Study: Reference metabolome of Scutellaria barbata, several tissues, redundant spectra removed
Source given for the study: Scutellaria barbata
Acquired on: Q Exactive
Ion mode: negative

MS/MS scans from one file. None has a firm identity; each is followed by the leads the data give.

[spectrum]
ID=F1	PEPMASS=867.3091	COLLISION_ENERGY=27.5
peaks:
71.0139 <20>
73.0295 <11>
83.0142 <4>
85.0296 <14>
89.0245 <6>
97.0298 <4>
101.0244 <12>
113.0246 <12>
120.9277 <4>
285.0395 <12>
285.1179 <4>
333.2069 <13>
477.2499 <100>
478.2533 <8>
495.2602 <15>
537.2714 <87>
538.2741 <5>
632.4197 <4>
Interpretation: Fragments with one fitting formula: 101.0244 C4H5O3-, 85.0296 C4H5O2-, 71.0139 C3H3O2-.

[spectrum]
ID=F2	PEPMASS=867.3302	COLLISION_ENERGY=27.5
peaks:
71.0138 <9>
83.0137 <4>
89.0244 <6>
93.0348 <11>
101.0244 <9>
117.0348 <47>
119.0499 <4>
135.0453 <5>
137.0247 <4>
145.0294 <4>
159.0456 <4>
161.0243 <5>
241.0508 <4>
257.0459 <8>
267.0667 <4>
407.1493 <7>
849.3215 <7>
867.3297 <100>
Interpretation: Losses from the precursor: H2O to 849.3215. Fragments with one fitting formula: 101.0244 C4H5O3-, 93.0348 C6H5O-, 71.0138 C3H3O2-. Commonly read as 93.0348 (phenolate), though other structures fit.

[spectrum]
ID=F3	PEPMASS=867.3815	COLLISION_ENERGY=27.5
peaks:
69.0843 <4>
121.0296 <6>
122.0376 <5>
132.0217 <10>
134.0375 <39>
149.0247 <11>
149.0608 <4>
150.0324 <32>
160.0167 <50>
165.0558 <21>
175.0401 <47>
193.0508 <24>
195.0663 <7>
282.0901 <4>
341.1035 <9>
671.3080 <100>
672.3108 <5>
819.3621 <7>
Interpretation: Fragment formulas: 671.3080 C36H47O12-, 175.0401 C10H7O3-. Best ion formula, uncertain: C46H59O16-. (p = 0.84)

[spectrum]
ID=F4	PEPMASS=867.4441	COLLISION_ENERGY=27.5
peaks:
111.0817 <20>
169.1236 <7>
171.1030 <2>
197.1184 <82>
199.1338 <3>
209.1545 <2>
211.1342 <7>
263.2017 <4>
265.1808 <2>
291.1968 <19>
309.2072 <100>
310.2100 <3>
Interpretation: Fragments with one fitting formula: 169.1236 C10H17O2-, 111.0817 C7H11O-.

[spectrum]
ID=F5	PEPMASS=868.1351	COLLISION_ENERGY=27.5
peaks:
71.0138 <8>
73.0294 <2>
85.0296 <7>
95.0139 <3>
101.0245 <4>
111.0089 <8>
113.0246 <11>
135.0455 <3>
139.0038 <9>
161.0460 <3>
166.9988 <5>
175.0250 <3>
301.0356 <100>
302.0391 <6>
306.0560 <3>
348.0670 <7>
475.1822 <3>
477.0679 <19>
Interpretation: Fragments with one fitting formula: 113.0246 C5H5O3-, 111.0089 C5H3O3-, 71.0138 C3H3O2-.

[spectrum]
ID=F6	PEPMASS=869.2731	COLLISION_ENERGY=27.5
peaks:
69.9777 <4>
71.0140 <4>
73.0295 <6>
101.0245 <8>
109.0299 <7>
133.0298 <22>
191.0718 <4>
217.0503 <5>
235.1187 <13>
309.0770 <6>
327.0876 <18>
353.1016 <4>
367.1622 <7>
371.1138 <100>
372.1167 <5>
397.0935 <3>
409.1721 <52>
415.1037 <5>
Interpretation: Best ion formula, uncertain: C39H49O22-. (p = 0.61)

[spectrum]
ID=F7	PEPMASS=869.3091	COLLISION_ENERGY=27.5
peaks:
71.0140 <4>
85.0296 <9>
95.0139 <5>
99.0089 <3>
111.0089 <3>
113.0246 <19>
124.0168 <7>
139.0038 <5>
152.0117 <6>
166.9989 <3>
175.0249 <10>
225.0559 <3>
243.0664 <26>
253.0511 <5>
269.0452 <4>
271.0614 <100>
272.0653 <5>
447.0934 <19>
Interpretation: Fragments with one fitting formula: 113.0246 C5H5O3-, 85.0296 C4H5O2-. Commonly read as 113.0246 (hexuronic acid or hexose fragment), though other structures fit.

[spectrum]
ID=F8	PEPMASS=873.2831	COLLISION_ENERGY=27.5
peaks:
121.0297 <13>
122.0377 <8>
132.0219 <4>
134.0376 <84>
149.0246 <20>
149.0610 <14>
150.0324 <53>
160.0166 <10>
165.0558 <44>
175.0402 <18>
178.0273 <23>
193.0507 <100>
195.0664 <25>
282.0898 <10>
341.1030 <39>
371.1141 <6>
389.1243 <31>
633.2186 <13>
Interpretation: Best ion formula, uncertain: C42H49O20-. (p = 0.82)

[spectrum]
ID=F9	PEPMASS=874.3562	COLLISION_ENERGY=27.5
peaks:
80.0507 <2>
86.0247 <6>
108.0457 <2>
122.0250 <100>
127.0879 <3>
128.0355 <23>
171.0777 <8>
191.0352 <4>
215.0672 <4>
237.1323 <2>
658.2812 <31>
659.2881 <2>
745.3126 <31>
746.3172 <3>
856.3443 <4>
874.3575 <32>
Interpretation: Losses from the precursor: C5H7NO3 to 745.3126. Fragments with one fitting formula: 171.0777 C7H11N2O3-, 128.0355 C5H6NO3-, 86.0247 C3H4NO2-.

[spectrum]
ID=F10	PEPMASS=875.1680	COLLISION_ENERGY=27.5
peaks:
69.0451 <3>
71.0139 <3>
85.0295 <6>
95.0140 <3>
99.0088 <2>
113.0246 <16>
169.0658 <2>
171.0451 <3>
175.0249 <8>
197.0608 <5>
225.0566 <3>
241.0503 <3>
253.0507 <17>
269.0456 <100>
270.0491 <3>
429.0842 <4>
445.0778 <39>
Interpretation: Fragments with one fitting formula: 113.0246 C5H5O3-, 85.0295 C4H5O2-. Commonly read as 113.0246 (hexuronic acid or hexose fragment), though other structures fit.

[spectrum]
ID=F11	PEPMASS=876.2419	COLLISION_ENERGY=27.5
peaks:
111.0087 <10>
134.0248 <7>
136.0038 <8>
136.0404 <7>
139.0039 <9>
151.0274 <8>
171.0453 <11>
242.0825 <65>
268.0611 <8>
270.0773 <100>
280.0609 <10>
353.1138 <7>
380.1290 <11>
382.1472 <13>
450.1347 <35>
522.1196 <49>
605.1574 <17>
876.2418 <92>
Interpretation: Fragments with one fitting formula: 111.0087 C5H3O3-.

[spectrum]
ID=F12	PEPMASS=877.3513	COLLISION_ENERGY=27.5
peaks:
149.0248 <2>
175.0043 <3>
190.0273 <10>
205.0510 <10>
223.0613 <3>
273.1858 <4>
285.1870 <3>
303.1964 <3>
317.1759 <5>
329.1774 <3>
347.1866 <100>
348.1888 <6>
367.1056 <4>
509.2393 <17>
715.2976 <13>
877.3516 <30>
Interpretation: Losses from the precursor: C6H10O5 to 715.2976. Assigned ions: 715.2976 C37H47O14-, 509.2393 C26H37O10-, 347.1866 C20H27O5-. Best ion formula, uncertain: C43H57O19-. (p = 0.63)

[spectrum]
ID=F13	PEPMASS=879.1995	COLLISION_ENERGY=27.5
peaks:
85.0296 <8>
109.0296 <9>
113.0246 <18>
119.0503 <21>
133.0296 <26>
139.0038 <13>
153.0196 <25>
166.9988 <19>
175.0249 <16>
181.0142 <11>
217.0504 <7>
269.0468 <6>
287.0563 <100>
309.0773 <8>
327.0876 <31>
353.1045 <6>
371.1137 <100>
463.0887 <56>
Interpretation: Fragments with one fitting formula: 113.0246 C5H5O3-, 109.0296 C6H5O2-, 85.0296 C4H5O2-. Commonly read as 113.0246 (hexuronic acid or hexose fragment), though other structures fit.

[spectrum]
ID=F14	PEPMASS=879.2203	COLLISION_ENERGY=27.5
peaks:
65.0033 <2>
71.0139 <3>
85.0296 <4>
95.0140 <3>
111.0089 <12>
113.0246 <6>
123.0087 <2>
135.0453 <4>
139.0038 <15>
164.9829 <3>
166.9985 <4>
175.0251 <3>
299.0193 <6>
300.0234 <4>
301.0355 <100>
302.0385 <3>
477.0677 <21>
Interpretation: Best ion formula, uncertain: C39H43O23-. (p = 0.81)

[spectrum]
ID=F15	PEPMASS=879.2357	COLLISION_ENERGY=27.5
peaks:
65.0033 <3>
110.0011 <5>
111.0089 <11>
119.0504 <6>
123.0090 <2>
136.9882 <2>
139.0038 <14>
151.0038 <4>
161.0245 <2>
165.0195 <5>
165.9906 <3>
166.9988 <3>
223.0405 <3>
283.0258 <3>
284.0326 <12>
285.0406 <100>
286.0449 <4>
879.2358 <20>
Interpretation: Peaks explained: 285.0406 C15H9O6-, 165.0195 C8H5O4-, 119.0504 C8H7O-, 111.0089 C5H3O3-. Best ion formula, uncertain: C43H43O20-. (p = 0.77)

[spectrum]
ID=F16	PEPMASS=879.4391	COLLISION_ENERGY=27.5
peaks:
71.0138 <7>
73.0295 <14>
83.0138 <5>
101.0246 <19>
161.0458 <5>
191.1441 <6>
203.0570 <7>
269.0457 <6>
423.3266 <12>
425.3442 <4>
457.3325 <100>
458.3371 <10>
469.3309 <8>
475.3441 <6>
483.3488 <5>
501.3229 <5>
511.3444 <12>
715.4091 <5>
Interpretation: Best ion formula, uncertain: C45H67O17-. (p = 0.84)

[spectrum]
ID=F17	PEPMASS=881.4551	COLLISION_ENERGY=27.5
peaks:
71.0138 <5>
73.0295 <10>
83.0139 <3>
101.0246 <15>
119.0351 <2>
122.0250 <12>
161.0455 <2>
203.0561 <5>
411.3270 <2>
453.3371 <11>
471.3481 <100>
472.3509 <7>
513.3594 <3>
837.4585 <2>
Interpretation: Fragment formulas: 471.3481 C30H47O4-, 453.3371 C30H45O3-, 101.0246 C4H5O3-. Best ion formula, uncertain: C45H69O17-. (p = 0.68)

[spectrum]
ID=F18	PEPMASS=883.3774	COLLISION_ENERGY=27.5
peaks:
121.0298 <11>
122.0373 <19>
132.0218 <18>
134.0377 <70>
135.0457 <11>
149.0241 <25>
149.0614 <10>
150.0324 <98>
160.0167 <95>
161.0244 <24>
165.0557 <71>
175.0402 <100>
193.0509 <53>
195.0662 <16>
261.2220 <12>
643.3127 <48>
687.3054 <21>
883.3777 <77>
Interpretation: No confident match or formula.

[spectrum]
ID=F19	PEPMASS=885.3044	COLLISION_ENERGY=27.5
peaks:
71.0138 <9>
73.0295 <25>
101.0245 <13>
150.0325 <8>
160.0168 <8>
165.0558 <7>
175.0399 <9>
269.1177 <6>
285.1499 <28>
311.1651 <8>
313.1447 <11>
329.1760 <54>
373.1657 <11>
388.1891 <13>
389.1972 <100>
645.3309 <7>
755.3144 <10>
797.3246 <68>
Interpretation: Fragments with one fitting formula: 101.0245 C4H5O3-, 73.0295 C3H5O2-, 71.0138 C3H3O2-.

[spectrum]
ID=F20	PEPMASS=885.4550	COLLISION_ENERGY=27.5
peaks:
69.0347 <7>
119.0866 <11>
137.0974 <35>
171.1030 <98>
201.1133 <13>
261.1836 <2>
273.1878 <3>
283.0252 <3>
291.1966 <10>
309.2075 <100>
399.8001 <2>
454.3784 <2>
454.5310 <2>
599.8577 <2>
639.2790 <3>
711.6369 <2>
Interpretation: Fragments with one fitting formula: 171.1030 C9H15O3-, 137.0974 C9H13O-, 119.0866 C9H11-.

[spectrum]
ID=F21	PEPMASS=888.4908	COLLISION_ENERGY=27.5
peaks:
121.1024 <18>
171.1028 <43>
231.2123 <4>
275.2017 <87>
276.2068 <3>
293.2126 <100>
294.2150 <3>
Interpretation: Fragments with one fitting formula: 171.1028 C9H15O3-, 121.1024 C9H13-.

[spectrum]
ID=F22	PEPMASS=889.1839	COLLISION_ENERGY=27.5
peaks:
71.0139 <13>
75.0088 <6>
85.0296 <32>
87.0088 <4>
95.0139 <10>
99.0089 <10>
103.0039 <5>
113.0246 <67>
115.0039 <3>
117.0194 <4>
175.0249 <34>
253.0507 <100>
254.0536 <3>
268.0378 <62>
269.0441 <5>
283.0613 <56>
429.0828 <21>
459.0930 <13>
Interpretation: Fragments with one fitting formula: 113.0246 C5H5O3-, 85.0296 C4H5O2-, 71.0139 C3H3O2-. Commonly read as 113.0246 (hexuronic acid or hexose fragment), though other structures fit.

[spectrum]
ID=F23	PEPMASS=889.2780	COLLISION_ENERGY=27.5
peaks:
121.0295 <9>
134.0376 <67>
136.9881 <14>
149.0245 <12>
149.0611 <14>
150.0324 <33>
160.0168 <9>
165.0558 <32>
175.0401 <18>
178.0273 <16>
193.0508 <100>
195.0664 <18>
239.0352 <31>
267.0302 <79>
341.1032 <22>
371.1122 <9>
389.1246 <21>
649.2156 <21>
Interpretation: Assigned ions: 341.1032 C19H17O6-, 193.0508 C10H9O4-, 165.0558 C9H9O3-. Best ion formula, uncertain: C42H49O21-. (p = 0.58)

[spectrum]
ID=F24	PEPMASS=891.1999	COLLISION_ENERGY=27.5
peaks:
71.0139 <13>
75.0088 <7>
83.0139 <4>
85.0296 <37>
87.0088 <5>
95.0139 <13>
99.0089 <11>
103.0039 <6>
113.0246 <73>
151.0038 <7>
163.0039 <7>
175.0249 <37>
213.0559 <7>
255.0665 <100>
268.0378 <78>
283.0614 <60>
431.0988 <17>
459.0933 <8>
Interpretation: Fragments with one fitting formula: 113.0246 C5H5O3-, 85.0296 C4H5O2-, 71.0139 C3H3O2-. Commonly read as 113.0246 (hexuronic acid or hexose fragment), though other structures fit.

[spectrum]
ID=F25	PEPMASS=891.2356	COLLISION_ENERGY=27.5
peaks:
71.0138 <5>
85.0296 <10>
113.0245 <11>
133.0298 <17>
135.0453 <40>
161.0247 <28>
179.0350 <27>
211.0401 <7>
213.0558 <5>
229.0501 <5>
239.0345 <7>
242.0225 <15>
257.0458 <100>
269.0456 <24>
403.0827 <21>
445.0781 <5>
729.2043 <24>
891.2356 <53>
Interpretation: Best ion formula, uncertain: C44H43O20-. (p = 0.87)
